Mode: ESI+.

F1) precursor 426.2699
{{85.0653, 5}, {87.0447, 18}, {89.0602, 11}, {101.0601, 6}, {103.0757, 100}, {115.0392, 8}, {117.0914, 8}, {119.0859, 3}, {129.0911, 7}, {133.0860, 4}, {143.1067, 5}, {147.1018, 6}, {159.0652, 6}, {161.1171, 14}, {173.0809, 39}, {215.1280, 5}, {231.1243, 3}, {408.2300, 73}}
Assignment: Best ion formula, uncertain: C19H40NO9+. The call may need more than this one scan. Confidence 0.71. Observed at 6.7 min.
Assigned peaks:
  m/z 85.0653 C5H9O+
  m/z 87.0447 C4H7O2+
  m/z 89.0602 C4H9O2+
  m/z 101.0601 C5H9O2+
  m/z 103.0757 C5H11O2+
  m/z 115.0392 C5H7O3+
  m/z 117.0914 C6H13O2+
  m/z 129.0911 C7H13O2+
  m/z 133.0860 C6H13O3+
  m/z 143.1067 C8H15O2+
  m/z 147.1018 C7H15O3+
  m/z 159.0652 C7H11O4+
  m/z 161.1171 C8H17O3+
  m/z 173.0809 C8H13O4+
  m/z 215.1280 C11H19O4+

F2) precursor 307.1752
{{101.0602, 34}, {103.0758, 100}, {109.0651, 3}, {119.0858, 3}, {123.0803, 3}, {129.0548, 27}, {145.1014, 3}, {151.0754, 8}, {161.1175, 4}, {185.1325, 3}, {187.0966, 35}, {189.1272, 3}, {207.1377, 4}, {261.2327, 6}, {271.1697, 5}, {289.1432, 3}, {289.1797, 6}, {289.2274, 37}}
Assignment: Likely formula C14H26O7 ([M+H]+, ion C14H27O7+). Confidence 0.78. Observed at 6.5 min.
Assigned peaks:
  m/z 101.0602 C5H9O2+
  m/z 103.0758 C5H11O2+
  m/z 129.0548 C6H9O3+
  m/z 151.0754 C9H11O2+
  m/z 161.1175 C8H17O3+
  m/z 187.0966 C9H15O4+

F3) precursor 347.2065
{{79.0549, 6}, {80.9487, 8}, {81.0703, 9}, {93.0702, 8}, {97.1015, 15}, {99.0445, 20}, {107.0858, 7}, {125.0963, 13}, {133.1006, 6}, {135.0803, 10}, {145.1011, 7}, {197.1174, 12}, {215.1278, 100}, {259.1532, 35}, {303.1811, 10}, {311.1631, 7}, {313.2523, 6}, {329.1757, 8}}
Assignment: Tentatively 1,4,7,10,13-pentaoxacyclodocosane-14,22-dione, O=C1CCCCCCCC(=O)OCCOCCOCCOCCO1 or a related isomer (C17H30O7, [M+H]+). Confidence 0.51. Observed at 6.1 min.
Assigned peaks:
  m/z 79.0549 C6H7+
  m/z 81.0703 C6H9+
  m/z 93.0702 C7H9+
  m/z 97.1015 C7H13+
  m/z 99.0445 C5H7O2+
  m/z 107.0858 C8H11+
  m/z 125.0963 C8H13O+
  m/z 133.1006 C10H13+
  m/z 135.0803 C9H11O+
  m/z 145.1011 C11H13+
  m/z 197.1174 C11H17O3+
  m/z 215.1278 C11H19O4+
  m/z 303.1811 C15H27O6+
Chance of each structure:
  27% 1,4,7,10,13-pentaoxacyclodocosane-14,22-dione, O=C1CCCCCCCC(=O)OCCOCCOCCOCCO1 as [M+H]+
  6% bis[2-(2-hydroxyethoxy)ethyl] nonanedioate, O=C(CCCCCCCC(=O)OCCOCCO)OCCOCCO as [M+H-H2O]+
  67% other

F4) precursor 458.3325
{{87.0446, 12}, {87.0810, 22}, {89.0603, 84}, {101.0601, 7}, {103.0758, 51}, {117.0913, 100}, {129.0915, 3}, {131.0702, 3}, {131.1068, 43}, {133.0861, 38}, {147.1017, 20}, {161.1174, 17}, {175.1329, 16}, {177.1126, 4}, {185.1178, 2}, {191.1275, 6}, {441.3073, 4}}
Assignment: Likely formula C21H44O9 ([M+NH4]+, ion C21H48NO9+). Confidence 0.88. Observed at 6.3 min.
Assigned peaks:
  m/z 87.0446 C4H7O2+
  m/z 87.0810 C5H11O+
  m/z 89.0603 C4H9O2+
  m/z 101.0601 C5H9O2+
  m/z 103.0758 C5H11O2+
  m/z 117.0913 C6H13O2+
  m/z 131.1068 C7H15O2+
  m/z 133.0861 C6H13O3+
  m/z 147.1017 C7H15O3+
  m/z 161.1174 C8H17O3+
  m/z 175.1329 C9H19O3+
  m/z 177.1126 C8H17O4+
  m/z 191.1275 C9H19O4+
  m/z 441.3073 C21H45O9+

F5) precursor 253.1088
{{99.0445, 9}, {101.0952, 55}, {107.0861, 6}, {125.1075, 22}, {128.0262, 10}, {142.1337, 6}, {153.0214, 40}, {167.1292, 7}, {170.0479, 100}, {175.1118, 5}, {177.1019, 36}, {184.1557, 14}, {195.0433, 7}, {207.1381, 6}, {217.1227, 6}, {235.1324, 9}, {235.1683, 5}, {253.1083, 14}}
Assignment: Small ions: 125.1075 C7H13N2+, 107.0861 C8H11+, 99.0445 C5H7O2+. Ranked ion formulas (unconfirmed): C14H13N4O+ (score 0.29, explains 56%). Observed at 6.5 min.

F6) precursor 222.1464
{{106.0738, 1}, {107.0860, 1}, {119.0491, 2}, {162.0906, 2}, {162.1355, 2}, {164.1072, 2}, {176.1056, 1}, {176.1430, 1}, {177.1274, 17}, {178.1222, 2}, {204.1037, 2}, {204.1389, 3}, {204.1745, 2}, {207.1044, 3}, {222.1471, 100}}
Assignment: Ion formula C11H21NNaO2+; adduct and structure open. Another ion of the same compound would help confirm this. Observed at 6.2 min.

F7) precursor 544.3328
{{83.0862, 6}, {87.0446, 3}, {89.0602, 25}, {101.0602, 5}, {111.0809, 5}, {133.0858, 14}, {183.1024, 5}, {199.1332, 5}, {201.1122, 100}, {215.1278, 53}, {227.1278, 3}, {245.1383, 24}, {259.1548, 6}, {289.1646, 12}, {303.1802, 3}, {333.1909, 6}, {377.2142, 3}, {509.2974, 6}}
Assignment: Tentatively O=C(CCCCCCC(=O)OCCOCCOCCOCCO)OCCOCCOCCOCCO or a related isomer (C24H46O12, [M+NH4]+). Confidence 0.51. Observed at 6.1 min.
Assigned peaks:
  m/z 83.0862 C6H11+
  m/z 89.0602 C4H9O2+
  m/z 101.0602 C5H9O2+
  m/z 111.0809 C7H11O+
  m/z 133.0858 C6H13O3+
  m/z 183.1024 C10H15O3+
  m/z 199.1332 C11H19O3+
  m/z 201.1122 C10H17O4+
  m/z 215.1278 C11H19O4+
  m/z 245.1383 C12H21O5+
  m/z 259.1548 C13H23O5+
  m/z 289.1646 C14H25O6+
  m/z 509.2974 C24H45O11+
Chance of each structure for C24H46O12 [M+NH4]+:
  11% O=C(CCCCCCC(=O)OCCOCCOCCOCCO)OCCOCCOCCOCCO
  89% other

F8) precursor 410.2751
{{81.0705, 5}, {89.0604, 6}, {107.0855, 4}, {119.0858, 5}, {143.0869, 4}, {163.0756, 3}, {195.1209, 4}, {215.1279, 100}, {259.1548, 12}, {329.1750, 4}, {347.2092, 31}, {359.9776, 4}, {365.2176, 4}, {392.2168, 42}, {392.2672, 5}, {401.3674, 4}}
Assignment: Likely formula C19H36O8 ([M+NH4]+, ion C19H40NO8+). Confidence 0.82. Observed at 6.1 min.
Assigned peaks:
  m/z 81.0705 C6H9+
  m/z 89.0604 C4H9O2+
  m/z 119.0858 C9H11+
  m/z 215.1279 C11H19O4+
  m/z 365.2176 C17H33O8+

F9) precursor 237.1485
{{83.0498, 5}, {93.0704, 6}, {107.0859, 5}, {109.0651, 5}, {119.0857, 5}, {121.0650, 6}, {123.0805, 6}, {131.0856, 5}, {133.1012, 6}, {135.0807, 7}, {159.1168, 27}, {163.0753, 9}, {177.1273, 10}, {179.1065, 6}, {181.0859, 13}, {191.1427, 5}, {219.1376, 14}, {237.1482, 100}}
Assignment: Likely formula C14H20O3 ([M+H]+, ion C14H21O3+). Confidence 0.90. Observed at 6.5 min.
Assigned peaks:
  m/z 83.0498 C5H7O+
  m/z 93.0704 C7H9+
  m/z 107.0859 C8H11+
  m/z 109.0651 C7H9O+
  m/z 119.0857 C9H11+
  m/z 121.0650 C8H9O+
  m/z 123.0805 C8H11O+
  m/z 131.0856 C10H11+
  m/z 133.1012 C10H13+
  m/z 135.0807 C9H11O+
  m/z 159.1168 C12H15+
  m/z 163.0753 C10H11O2+
  m/z 177.1273 C12H17O+
  m/z 179.1065 C11H15O2+
  m/z 181.0859 C10H13O3+
  m/z 191.1427 C13H19O+
  m/z 237.1482 precursor

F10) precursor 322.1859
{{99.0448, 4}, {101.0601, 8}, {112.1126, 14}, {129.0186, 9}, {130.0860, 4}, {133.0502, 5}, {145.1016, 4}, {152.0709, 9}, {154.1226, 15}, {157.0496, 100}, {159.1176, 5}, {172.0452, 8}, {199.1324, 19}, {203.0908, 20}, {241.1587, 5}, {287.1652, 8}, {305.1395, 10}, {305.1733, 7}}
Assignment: Likely formula C14H24O7 ([M+NH4]+, ion C14H28NO7+). This scan alone may not settle the call. Confidence 0.85. Observed at 6.7 min.
Assigned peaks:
  m/z 99.0448 C5H7O2+
  m/z 101.0601 C5H9O2+
  m/z 129.0186 C5H5O4+
  m/z 133.0502 C5H9O4+
  m/z 145.1016 C11H13+
  m/z 152.0709 C8H10NO2+
  m/z 154.1226 C9H16NO+
  m/z 157.0496 C7H9O4+
  m/z 159.1176 C12H15+
  m/z 172.0452 C3H10NO7+

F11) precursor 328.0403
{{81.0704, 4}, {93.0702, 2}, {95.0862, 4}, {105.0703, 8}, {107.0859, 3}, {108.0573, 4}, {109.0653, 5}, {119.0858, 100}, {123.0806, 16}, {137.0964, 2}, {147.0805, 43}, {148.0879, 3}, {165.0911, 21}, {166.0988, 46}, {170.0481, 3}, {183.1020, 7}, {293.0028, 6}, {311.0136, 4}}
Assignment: Small ions: 123.0806 C8H11O+, 119.0858 C9H11+, 105.0703 C8H9+. Observed at 6.7 min.

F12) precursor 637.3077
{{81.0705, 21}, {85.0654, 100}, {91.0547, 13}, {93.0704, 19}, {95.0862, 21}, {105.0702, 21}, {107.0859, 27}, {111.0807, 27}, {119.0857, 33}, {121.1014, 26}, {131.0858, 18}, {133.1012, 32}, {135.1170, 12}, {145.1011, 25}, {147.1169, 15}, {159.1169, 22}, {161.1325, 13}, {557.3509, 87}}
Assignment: Small ions: 159.1169 C12H15+, 147.1169 C11H15+, 135.1170 C10H15+, 133.1012 C10H13+, 131.0858 C10H11+, 121.1014 C9H13+, 119.0857 C9H11+, 111.0807 C7H11O+, 107.0859 C8H11+, 105.0702 C8H9+, 95.0862 C7H11+, 93.0704 C7H9+, 91.0547 C7H7+, 85.0654 C5H9O+, 81.0705 C6H9+. Ranked ion formulas (unconfirmed): C30H53O10S2+ (score 0.31, explains 91%). Observed at 6.5 min.

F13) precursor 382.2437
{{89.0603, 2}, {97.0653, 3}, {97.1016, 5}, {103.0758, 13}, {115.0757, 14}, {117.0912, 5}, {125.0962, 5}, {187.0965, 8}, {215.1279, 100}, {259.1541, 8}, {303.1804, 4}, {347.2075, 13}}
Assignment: Likely formula C17H32O8 ([M+NH4]+, ion C17H36NO8+). Much of the strong signal is not assigned to this ion. Observed at 6.3 min.

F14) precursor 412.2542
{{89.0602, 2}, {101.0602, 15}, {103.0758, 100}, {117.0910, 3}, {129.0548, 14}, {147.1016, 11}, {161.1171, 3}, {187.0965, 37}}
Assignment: Best ion formula, uncertain: C18H38NO9+. Confidence 0.51. Observed at 6.7 min.
Assigned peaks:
  m/z 101.0602 C5H9O2+
  m/z 103.0758 C5H11O2+
  m/z 129.0548 C6H9O3+
  m/z 147.1016 C7H15O3+
  m/z 187.0965 C9H15O4+

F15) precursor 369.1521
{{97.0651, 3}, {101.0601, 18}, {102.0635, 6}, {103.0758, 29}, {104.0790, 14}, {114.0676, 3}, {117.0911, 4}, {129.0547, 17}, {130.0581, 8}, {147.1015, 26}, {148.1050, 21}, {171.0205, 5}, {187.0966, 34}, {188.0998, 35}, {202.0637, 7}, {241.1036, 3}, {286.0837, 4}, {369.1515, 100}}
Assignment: Likely formula C16H26O8 ([M+Na]+, ion C16H26NaO8+). Another ion of the same compound would help confirm this. Confidence 0.85. Observed at 6.5 min.
Assigned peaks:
  m/z 97.0651 C6H9O+
  m/z 101.0601 C5H9O2+
  m/z 103.0758 C5H11O2+
  m/z 117.0911 C6H13O2+
  m/z 129.0547 C6H9O3+
  m/z 147.1015 C7H15O3+
  m/z 187.0966 C9H15O4+
  m/z 202.0637 C12H10O3+•
  m/z 369.1515 precursor

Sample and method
Source given for the study: environmental samples
Acquired on: Q Exactive
Preparation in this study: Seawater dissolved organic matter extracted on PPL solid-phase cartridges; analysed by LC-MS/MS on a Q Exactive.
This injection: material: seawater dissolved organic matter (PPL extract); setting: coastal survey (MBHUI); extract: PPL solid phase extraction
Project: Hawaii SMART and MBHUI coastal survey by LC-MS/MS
Tags: DOM, Hawaii, Non-targeted LC-MS/MS
